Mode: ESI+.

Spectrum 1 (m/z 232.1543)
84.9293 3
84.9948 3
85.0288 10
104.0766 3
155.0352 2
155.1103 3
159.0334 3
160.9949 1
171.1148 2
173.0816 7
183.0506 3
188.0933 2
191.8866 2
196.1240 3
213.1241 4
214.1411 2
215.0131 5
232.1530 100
Best ion formula, uncertain: C11H22NO4+. It comes off at 47 s.

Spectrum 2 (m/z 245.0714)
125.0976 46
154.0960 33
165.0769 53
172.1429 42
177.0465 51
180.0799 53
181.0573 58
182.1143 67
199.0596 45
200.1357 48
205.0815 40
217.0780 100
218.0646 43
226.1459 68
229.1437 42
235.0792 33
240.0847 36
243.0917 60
Mass differences fit CO to 217.0780, CH2O2 + H2O to 181.0573. By mass alone: 125.0976 C8H13O+. It comes off at 81 s.

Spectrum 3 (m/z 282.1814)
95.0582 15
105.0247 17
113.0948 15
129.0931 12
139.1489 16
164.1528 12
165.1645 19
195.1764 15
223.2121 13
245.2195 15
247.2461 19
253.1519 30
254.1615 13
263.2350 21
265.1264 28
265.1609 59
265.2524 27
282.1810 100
By mass alone: 165.1645 C12H21+, 139.1489 C10H19+. It comes off at 117 s.

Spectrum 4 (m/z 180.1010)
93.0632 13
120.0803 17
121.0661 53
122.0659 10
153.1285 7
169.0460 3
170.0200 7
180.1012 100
C10H14NO2+; most likely C10H13NO2 as [M+H]+. No structure assigned. It comes off at 122 s.
Chance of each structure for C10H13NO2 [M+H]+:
- methyl (2S)-(methylamino)(phenyl)acetate, CNC(C(=O)OC)c1ccccc1, p=0.10
- methyl (3R)-3-amino-3-phenylpropanoate, COC(=O)CC(N)c1ccccc1, p=0.03
- none of these, p=0.87
Peak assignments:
- 120.0803 C8H10N+ loss of C2H4O2
- 121.0661 C8H9O+ loss of C2H5NO
- 180.1012 C10H14NO2+ (precursor)

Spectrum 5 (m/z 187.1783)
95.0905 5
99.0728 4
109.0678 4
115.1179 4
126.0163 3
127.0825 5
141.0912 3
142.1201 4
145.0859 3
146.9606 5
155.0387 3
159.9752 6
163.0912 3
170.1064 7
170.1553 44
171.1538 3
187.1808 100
C10H23N2O+; most likely C10H22N2O as [M+H]+. No structure assigned. A better scan would help confirm this. It comes off at 126 s.
Peak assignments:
- 170.1553 C10H20NO+ loss of NH3
- 187.1808 C10H23N2O+ (precursor)

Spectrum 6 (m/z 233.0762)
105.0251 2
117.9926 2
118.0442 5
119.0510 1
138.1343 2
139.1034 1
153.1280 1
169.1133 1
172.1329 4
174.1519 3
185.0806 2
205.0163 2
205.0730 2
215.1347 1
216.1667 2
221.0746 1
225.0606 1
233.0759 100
Best ion formula, uncertain: C11H14NaO4+. Another ion of the same compound would help confirm this. It comes off at 127 s.

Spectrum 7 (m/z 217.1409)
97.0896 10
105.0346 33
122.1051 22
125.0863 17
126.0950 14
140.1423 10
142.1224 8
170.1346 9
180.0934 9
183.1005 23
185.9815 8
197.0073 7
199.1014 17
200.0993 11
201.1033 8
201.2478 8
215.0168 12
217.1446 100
By mass alone: 140.1423 C9H18N+. It comes off at 160 s.

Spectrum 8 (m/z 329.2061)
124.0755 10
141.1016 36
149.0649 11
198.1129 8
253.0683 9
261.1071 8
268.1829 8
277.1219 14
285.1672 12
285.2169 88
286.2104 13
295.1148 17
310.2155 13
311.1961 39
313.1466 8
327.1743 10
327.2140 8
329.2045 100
Mass differences fit H2O to 311.1961, CO2 to 285.2169. Candidate ion formulas, none certain: C16H29N2O5+, score 0.71. The first would be C16H28N2O5 as [M+H]+. Under C16H29N2O5+: peaks explained: 311.1961 C16H27N2O4+, 285.2169 C15H29N2O3+, 285.1672 C15H25O5+, 198.1129 C10H16NO3+, 141.1016 C7H13N2O+, 124.0755 C7H10NO+. It comes off at 167 s.

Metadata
Sample origin: Homo sapiens
Mass spectrometer: maXis
Sample metadata: method: reverse phase C18, positive ESI, maXis II; treatment: decomposition of donor body outdoors; material: skin swab; extract: 80% methanol; clinical group: deceased
Dataset: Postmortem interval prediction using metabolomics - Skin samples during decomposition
